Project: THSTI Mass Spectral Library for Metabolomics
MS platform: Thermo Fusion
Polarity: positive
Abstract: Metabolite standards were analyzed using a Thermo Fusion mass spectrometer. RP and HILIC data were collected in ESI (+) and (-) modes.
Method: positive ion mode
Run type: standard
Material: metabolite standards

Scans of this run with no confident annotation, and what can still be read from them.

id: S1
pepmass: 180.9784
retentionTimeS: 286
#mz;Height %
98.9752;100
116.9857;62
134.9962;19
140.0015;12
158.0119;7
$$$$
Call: Likely inorganic or metal-containing ion.

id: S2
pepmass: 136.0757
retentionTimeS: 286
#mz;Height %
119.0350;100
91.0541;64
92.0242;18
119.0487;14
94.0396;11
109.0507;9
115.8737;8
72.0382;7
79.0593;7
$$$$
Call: The ion is C8H10NO+.

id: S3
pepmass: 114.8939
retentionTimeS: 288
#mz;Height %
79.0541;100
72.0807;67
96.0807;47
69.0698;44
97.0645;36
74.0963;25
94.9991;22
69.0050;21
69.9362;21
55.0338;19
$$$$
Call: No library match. Formula: undetermined.

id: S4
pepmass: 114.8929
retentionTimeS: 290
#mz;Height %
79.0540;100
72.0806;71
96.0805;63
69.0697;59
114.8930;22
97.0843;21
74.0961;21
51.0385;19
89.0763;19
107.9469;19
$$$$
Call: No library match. Formula: undetermined.

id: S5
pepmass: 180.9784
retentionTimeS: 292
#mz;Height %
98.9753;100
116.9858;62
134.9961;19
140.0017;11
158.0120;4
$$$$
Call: Likely inorganic or metal-containing ion.

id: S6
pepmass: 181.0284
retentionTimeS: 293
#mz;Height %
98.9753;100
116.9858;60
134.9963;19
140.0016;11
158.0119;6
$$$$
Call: Probably not a sample metabolite as such: calcium adduct ion, CaC6H9N2O2+.

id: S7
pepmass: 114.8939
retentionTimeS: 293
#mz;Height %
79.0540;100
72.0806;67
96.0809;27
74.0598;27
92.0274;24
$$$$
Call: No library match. Formula: undetermined.

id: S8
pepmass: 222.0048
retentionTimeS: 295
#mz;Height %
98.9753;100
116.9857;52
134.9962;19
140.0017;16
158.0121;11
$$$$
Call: Probably not a sample metabolite as such: calcium adduct ion, CaC6H9NO4Na+.

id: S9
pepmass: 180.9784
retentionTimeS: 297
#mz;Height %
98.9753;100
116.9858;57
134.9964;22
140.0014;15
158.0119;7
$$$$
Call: Likely inorganic or metal-containing ion.

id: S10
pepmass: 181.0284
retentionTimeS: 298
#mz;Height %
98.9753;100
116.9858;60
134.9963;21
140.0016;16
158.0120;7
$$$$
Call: Probably not a sample metabolite as such: calcium adduct ion, CaC6H9N2O2+.

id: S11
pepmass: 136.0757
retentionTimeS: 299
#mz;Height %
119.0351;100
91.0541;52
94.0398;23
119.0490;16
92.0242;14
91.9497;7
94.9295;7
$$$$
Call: The ion is C8H10NO+.

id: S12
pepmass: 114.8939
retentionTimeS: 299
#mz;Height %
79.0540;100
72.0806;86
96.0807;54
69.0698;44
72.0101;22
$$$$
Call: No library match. Formula: undetermined.

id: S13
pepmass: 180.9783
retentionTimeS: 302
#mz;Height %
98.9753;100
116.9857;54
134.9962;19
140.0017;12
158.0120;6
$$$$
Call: Likely inorganic or metal-containing ion.

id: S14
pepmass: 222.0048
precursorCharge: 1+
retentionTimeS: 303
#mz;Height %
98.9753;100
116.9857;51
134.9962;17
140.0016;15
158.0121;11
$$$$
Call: Probably not a sample metabolite as such: calcium adduct ion, CaC6H9NO4Na+.

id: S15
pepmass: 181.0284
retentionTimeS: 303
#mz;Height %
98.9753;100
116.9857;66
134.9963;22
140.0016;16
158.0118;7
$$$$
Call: Probably not a sample metabolite as such: calcium adduct ion, CaC6H9N2O2+.
